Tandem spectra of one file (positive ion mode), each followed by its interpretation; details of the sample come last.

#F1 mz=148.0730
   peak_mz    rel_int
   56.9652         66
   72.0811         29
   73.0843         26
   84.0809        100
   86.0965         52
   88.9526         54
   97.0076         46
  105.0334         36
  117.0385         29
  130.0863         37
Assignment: Tentative composition C7H11NNaO+. Another ion of the same compound would help confirm this. Some main peaks are unassigned, so the spectrum may be mixed. It comes off at 137 s.

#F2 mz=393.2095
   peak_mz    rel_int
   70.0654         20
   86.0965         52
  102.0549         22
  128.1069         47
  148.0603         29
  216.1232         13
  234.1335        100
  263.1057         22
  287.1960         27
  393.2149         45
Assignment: Small ions: 102.0549 C4H8NO2+, 86.0965 C5H12N+, 70.0654 C4H8N+. It comes off at 137 s.

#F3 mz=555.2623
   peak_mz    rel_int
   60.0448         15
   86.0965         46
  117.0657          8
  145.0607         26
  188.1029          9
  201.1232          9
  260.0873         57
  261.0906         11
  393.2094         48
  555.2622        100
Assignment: Losses from the precursor: C6H10O5 to 393.2094. Small ions: 145.0607 C5H9N2O3+, 117.0657 C4H9N2O2+, 86.0965 C5H12N+, 60.0448 C2H6NO+. It comes off at 138 s.

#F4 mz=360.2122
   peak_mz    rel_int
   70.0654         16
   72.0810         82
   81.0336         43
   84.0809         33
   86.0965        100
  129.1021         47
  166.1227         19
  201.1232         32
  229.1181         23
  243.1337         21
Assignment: Fragments: 201.1232 C9H17N2O3+, 129.1021 C6H13N2O+, 86.0965 C5H12N+, 84.0809 C5H10N+, 81.0336 C5H5O+, 72.0810 C4H10N+. Tentatively Glu-Val-Ile, CCC(C)C(NC(=O)C(NC(=O)C(N)CCC(=O)O)C(C)C)C(=O)O or a related isomer (C16H29N3O6, [M+H]+). Confidence 0.51. It comes off at 138 s.

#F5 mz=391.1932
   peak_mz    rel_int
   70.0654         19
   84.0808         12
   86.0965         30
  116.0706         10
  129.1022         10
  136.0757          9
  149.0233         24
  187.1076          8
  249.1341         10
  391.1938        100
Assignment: Small ions: 116.0706 C5H10NO2+, 86.0965 C5H12N+, 84.0808 C5H10N+, 70.0654 C4H8N+. It comes off at 139 s.

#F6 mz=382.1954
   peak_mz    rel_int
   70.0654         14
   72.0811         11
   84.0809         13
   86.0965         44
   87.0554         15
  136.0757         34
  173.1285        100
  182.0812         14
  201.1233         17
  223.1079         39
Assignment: Tentatively Ser-Tyr-Leu, CC(C)CC(NC(=O)C(Cc1ccc(O)cc1)NC(=O)C(N)CO)C(=O)O or a related isomer (C18H27N3O6, [M+H]+). Confidence 0.51. It comes off at 139 s.

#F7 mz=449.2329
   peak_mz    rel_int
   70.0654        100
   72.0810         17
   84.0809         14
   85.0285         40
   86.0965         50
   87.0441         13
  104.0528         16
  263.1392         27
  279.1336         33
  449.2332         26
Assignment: Small ions: 86.0965 C5H12N+, 85.0285 C4H5O2+, 84.0809 C5H10N+, 72.0810 C4H10N+, 70.0654 C4H8N+. It comes off at 140 s.

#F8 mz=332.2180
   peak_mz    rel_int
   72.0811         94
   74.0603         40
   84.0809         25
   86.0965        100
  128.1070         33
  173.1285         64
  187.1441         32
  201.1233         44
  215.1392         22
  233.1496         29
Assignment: Ion C15H30N3O5+, likely [M+H]+ of C15H29N3O5; structure open. Confidence 0.98. It comes off at 140 s.
Structure candidates for C15H29N3O5 [M+H]+, most likely first: Leu-Thr-Val, CC(C)CC(N)C(=O)NC(C(=O)NC(C(=O)O)C(C)C)C(C)O 7%; Val-Thr-Leu, CC(C)CC(NC(=O)C(NC(=O)C(N)C(C)C)C(C)O)C(=O)O 7%; none of these 86%

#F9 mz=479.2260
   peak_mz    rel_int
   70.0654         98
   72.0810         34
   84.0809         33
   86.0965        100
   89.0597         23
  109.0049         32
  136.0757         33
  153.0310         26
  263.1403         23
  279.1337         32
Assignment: Small ions: 89.0597 C4H9O2+, 86.0965 C5H12N+, 84.0809 C5H10N+, 72.0810 C4H10N+, 70.0654 C4H8N+. It comes off at 140 s.

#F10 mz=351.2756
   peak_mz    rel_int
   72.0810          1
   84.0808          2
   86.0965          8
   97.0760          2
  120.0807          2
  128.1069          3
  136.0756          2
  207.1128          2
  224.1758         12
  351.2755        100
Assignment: Formula candidates: C19H35N4O2+ (score 0.27, explains 97%). Small ions: 120.0807 C8H10N+, 97.0760 C5H9N2+, 86.0965 C5H12N+, 84.0808 C5H10N+, 72.0810 C4H10N+. It comes off at 140 s.

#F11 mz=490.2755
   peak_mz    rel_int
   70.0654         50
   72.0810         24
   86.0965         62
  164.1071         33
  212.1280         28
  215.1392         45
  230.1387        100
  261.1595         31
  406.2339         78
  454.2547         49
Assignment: Ion C22H40N3O9+, likely [M+H]+ of C22H39N3O9; structure open. This scan alone may not settle the call. Confidence 0.84. It comes off at 141 s.

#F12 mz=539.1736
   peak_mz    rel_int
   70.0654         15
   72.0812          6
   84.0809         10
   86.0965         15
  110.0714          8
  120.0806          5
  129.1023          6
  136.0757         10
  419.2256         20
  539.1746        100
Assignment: Small ions: 120.0806 C8H10N+, 86.0965 C5H12N+, 84.0809 C5H10N+, 72.0812 C4H10N+, 70.0654 C4H8N+. It comes off at 141 s.

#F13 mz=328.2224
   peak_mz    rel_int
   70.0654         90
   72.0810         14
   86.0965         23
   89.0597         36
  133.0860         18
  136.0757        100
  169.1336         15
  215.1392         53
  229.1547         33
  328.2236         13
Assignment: Tentatively Ile-Pro-Val, CCC(C)C(N)C(=O)N1CCCC1C(=O)NC(C(=O)O)C(C)C or a related isomer (C16H29N3O4, [M+H]+). Confidence 0.52. It comes off at 141 s.

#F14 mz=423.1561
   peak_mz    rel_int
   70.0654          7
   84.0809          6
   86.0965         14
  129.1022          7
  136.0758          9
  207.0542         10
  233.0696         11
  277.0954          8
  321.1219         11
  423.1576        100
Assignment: Small ions: 86.0965 C5H12N+, 84.0809 C5H10N+, 70.0654 C4H8N+. It comes off at 141 s.

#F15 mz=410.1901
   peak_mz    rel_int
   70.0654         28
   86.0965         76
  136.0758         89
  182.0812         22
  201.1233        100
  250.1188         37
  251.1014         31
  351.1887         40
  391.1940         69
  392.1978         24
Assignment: Tentatively Asp-Leu-Tyr, CC(C)CC(NC(=O)C(N)CC(=O)O)C(=O)NC(Cc1ccc(O)cc1)C(=O)O or a related isomer (C19H27N3O7, [M+H]+). Confidence 0.51. It comes off at 141 s.

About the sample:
Source: Homo sapiens
Acquired on: Q Exactive
Study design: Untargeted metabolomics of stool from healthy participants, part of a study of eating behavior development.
Extract: ethanol-water (9:1)
Method: C18 RP-UHPLC, Q Exactive, positive mode
Clinical group: healthy
Material: stool
Title: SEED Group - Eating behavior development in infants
Keywords: Metabolomics
